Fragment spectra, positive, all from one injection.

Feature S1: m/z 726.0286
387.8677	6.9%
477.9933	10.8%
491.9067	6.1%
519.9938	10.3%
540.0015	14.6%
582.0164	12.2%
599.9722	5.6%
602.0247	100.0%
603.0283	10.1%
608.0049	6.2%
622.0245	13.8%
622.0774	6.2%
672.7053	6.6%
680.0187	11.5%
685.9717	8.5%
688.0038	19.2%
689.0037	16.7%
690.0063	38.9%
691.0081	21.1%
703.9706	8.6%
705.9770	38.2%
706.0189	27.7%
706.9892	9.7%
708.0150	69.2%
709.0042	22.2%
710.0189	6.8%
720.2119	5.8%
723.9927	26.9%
Neutral losses: NH3 to 709.0042, H2O to 708.0150, HF to 706.0189, 2 H2O to 690.0063. Retention 0.8 min.

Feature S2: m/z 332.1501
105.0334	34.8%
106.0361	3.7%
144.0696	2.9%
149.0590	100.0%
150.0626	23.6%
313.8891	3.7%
Tentatively Diethylene glycol dibenzoate, O=C(OCCOCCOC(=O)c1ccccc1)c1ccccc1 (C18H18O5, [M+NH4]+). Class: Benzene and substituted derivatives. Confidence 0.55. Retention 6.4 min.
Possible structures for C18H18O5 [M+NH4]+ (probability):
  Diethylene glycol dibenzoate, O=C(OCCOCCOC(=O)c1ccccc1)c1ccccc1 0.55
  not listed 0.45
Peak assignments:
  149.0590 C9H9O2+ (loss of C9H13NO3)
  105.0334 C7H5O+

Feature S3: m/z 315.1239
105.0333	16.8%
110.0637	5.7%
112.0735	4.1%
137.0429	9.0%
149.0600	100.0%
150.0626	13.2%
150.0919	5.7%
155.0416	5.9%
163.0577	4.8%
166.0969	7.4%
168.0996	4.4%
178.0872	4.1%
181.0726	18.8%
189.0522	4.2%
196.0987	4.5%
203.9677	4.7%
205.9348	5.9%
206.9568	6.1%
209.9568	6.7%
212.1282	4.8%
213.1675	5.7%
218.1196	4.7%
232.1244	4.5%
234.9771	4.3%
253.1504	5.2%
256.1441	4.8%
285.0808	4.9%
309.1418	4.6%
[M+H]+ of C18H18O5; a weak lead is Diethylene glycol dibenzoate, O=C(OCCOCCOC(=O)c1ccccc1)c1ccccc1 or something close to it. Confidence 0.58. Retention 7.8 min.
Possible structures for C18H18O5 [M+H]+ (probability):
  Diethylene glycol dibenzoate, O=C(OCCOCCOC(=O)c1ccccc1)c1ccccc1 0.43
  not listed 0.57
Peak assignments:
  149.0600 C9H9O2+ (loss of C9H10O3)
  137.0429 C4H9O5+ (loss of C14H10)
  105.0333 C7H5O+

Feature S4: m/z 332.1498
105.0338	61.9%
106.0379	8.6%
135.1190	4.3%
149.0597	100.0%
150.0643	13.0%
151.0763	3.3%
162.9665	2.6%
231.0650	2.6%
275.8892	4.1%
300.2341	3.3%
Tentatively Diethylene glycol dibenzoate, O=C(OCCOCCOC(=O)c1ccccc1)c1ccccc1 (C18H18O5, [M+NH4]+). Class: Benzene and substituted derivatives. Confidence 0.54. Retention 2.1 min.
Possible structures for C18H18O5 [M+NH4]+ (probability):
  Diethylene glycol dibenzoate, O=C(OCCOCCOC(=O)c1ccccc1)c1ccccc1 0.54
  not listed 0.46
Peak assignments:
  149.0597 C9H9O2+ (loss of C9H13NO3)
  105.0338 C7H5O+

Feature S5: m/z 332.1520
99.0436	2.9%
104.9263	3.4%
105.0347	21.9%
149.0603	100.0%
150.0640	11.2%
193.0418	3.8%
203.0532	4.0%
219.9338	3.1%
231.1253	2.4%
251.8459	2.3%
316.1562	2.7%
Tentatively Diethylene glycol dibenzoate, O=C(OCCOCCOC(=O)c1ccccc1)c1ccccc1 (C18H18O5, [M+NH4]+). Class: Benzene and substituted derivatives. Confidence 0.55. Retention 1.4 min.
Possible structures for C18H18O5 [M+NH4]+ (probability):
  Diethylene glycol dibenzoate, O=C(OCCOCCOC(=O)c1ccccc1)c1ccccc1 0.55
  not listed 0.45
Peak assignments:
  149.0603 C9H9O2+ (loss of C9H13NO3)
  105.0347 C7H5O+

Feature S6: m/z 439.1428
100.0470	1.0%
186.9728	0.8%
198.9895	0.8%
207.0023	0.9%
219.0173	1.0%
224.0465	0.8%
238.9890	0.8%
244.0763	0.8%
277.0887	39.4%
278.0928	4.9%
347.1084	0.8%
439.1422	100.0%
Likely formula C15H28O13 ([M+Na]+, ion C15H28NaO13+). This scan alone may not settle the call. Confidence 0.89. Retention 1.3 min.
Possible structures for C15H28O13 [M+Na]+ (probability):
  OCC(O)COC1OC(CO)C(OC2OC(CO)C(O)C(O)C2O)C(O)C1O 0.06
  OCC(O)COC1OC(COC2OC(CO)C(O)C(O)C2O)C(O)C(O)C1O 0.04
  2-(D-glucopyranosyloxy)-3-hydroxypropyl D-galactopyranoside, OCC(COC1OC(CO)C(O)C(O)C1O)OC1OC(CO)C(O)C(O)C1O 0.03
  OCC1OC(OCC(O)COC2OC(CO)C(O)C(O)C2O)C(O)C(O)C1O 0.03
  not listed 0.84
Peak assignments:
  439.1422 C15H28NaO13+ precursor
  277.0887 C9H18NaO8+ (loss of C6H10O5)

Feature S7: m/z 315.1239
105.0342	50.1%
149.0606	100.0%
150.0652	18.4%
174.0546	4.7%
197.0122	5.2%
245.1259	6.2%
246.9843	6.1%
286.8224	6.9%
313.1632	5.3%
Likely Diethylene glycol dibenzoate, O=C(OCCOCCOC(=O)c1ccccc1)c1ccccc1 (C18H18O5, [M+H]+). This scan alone may not settle the call. Confidence 0.81. Retention 6.7 min.
Possible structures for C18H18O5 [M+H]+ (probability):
  Diethylene glycol dibenzoate, O=C(OCCOCCOC(=O)c1ccccc1)c1ccccc1 0.81
  not listed 0.19
Peak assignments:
  149.0606 C9H9O2+ (loss of C9H10O3)
  105.0342 C7H5O+ benzoyl

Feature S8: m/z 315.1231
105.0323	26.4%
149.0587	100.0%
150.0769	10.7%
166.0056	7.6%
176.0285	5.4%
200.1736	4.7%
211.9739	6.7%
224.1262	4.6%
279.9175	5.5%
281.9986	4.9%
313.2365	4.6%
Likely Diethylene glycol dibenzoate, O=C(OCCOCCOC(=O)c1ccccc1)c1ccccc1 (C18H18O5, [M+H]+). Confidence 0.76. Retention 4.6 min.
Possible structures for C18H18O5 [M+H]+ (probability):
  Diethylene glycol dibenzoate, O=C(OCCOCCOC(=O)c1ccccc1)c1ccccc1 0.76
  not listed 0.24
Peak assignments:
  149.0587 C9H9O2+ (loss of C9H10O3)
  105.0323 C7H5O+ benzoyl

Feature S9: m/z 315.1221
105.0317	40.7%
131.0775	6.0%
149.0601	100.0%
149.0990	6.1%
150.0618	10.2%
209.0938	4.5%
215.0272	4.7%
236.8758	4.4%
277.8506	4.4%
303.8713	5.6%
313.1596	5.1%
Likely Diethylene glycol dibenzoate, O=C(OCCOCCOC(=O)c1ccccc1)c1ccccc1 (C18H18O5, [M+H]+). This scan alone may not settle the call. Confidence 0.83. Retention 0.6 min.
Possible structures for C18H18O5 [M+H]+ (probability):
  Diethylene glycol dibenzoate, O=C(OCCOCCOC(=O)c1ccccc1)c1ccccc1 0.83
  not listed 0.17
Peak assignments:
  209.0938 C15H13O+ (loss of C3H6O4)
  149.0601 C9H9O2+ (loss of C9H10O3)
  105.0317 C7H5O+ benzoyl

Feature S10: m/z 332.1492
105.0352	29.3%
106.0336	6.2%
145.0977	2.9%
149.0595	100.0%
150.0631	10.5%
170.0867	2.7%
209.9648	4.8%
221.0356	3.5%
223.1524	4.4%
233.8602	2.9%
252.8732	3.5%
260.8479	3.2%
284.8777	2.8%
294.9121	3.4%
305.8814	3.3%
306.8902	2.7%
Best ion formula, uncertain: C18H22NO5+. This ion alone may not settle the call. Confidence 0.58. Retention 7.0 min.
Peak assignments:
  149.0595 C9H9O2+ (loss of C9H13NO3)
  105.0352 C7H5O+

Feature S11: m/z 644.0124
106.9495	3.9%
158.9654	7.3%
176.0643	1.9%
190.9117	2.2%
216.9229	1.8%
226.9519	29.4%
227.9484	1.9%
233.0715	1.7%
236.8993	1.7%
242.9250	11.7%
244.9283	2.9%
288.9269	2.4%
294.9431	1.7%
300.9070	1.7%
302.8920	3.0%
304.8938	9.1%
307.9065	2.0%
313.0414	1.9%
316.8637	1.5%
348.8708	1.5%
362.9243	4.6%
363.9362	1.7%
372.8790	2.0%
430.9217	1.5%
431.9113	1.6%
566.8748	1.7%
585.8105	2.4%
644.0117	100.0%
Reads as inorganic or metal-containing ion. This scan alone may not settle the call. Confidence 0.78. Retention 0.9 min.

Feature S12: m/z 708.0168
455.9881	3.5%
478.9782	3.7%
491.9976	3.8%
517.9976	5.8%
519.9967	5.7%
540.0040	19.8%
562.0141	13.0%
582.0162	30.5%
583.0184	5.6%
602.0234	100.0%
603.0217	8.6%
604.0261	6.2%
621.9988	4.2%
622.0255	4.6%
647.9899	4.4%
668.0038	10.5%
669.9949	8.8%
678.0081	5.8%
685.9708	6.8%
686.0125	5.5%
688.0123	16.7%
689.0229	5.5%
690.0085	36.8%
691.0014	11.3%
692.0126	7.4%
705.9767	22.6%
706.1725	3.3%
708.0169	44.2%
Neutral losses: H2O to 690.0085, HF to 688.0123. Retention 0.8 min.

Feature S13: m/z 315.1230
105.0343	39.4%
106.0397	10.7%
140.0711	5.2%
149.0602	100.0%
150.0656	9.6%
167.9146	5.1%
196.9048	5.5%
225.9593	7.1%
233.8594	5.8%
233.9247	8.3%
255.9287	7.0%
Likely Diethylene glycol dibenzoate, O=C(OCCOCCOC(=O)c1ccccc1)c1ccccc1 (C18H18O5, [M+H]+). This scan alone may not settle the call. Confidence 0.82. Retention 5.7 min.
Possible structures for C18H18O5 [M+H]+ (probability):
  Diethylene glycol dibenzoate, O=C(OCCOCCOC(=O)c1ccccc1)c1ccccc1 0.82
  not listed 0.18
Peak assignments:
  149.0602 C9H9O2+ (loss of C9H10O3)
  105.0343 C7H5O+ benzoyl

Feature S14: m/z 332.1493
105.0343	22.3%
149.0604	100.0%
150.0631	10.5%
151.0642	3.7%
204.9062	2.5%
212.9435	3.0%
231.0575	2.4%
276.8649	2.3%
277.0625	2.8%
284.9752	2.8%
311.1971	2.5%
Tentatively Diethylene glycol dibenzoate, O=C(OCCOCCOC(=O)c1ccccc1)c1ccccc1 (C18H18O5, [M+NH4]+). Confidence 0.55. Retention 5.3 min.
Possible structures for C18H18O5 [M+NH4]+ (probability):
  Diethylene glycol dibenzoate, O=C(OCCOCCOC(=O)c1ccccc1)c1ccccc1 0.55
  not listed 0.45
Peak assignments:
  149.0604 C9H9O2+ (loss of C9H13NO3)
  105.0343 C7H5O+

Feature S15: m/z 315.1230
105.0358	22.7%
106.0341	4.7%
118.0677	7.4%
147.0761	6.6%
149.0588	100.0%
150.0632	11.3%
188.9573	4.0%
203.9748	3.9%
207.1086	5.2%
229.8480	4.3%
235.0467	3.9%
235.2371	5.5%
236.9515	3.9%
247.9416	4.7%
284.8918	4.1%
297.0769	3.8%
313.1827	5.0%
Likely Diethylene glycol dibenzoate, O=C(OCCOCCOC(=O)c1ccccc1)c1ccccc1 (C18H18O5, [M+H]+). This scan alone may not settle the call. Confidence 0.80. Retention 1.4 min.
Possible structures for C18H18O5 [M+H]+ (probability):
  Diethylene glycol dibenzoate, O=C(OCCOCCOC(=O)c1ccccc1)c1ccccc1 0.80
  not listed 0.20
Peak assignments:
  149.0588 C9H9O2+ (loss of C9H10O3)

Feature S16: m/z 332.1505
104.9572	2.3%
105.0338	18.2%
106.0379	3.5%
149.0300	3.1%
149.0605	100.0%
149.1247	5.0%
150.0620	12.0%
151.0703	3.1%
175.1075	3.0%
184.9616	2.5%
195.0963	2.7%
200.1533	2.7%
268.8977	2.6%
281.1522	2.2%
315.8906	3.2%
Best ion formula, uncertain: C18H22NO5+. This ion alone may not settle the call. Confidence 0.69. Retention 0.2 min.
Peak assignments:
  149.0605 C9H9O2+ (loss of C9H13NO3)
  105.0338 C7H5O+

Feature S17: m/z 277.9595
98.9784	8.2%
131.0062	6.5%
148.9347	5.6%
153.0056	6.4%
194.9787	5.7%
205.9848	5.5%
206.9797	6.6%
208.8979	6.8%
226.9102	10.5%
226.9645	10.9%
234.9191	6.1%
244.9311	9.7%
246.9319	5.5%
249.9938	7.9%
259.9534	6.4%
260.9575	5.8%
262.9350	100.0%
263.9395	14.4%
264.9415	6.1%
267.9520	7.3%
Reads as inorganic or metal-containing ion. This scan alone may not settle the call. Confidence 0.65. Retention 2.8 min.

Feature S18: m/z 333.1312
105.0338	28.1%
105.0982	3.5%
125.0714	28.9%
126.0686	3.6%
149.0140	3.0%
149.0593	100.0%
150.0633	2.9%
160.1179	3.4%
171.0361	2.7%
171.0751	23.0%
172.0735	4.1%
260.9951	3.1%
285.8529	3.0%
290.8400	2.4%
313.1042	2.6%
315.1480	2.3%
Best ion formula, uncertain: C18H21O6+. This ion alone may not settle the call. Confidence 0.53. Retention 1.1 min.
Peak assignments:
  149.0593 C9H9O2+ (loss of C9H12O4)
  105.0338 C7H5O+

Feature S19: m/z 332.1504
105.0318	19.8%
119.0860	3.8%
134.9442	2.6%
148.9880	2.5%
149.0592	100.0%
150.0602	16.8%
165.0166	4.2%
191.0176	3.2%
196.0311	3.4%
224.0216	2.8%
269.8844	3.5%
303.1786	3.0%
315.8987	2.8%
Tentatively Diethylene glycol dibenzoate, O=C(OCCOCCOC(=O)c1ccccc1)c1ccccc1 (C18H18O5, [M+NH4]+). Confidence 0.55. Retention 3.7 min.
Possible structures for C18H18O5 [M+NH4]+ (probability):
  Diethylene glycol dibenzoate, O=C(OCCOCCOC(=O)c1ccccc1)c1ccccc1 0.55
  not listed 0.45
Peak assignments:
  165.0166 C8H5O4+ (loss of C10H17NO)
  149.0592 C9H9O2+ (loss of C9H13NO3)
  105.0318 C7H5O+

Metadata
Species named by the depositors: Colostethus panamansis
Mass spectrometer: maXis
Study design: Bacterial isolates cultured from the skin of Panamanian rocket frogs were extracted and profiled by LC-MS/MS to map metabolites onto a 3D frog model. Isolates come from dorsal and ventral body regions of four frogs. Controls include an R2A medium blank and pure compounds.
Run details: extract: ethyl acetate; medium: R2A broth; setting: ventral skin
Project: 3D molecular cartography of the Panamanian rocket frog Colostethus panamansis (Dendrobatidae)
MassIVE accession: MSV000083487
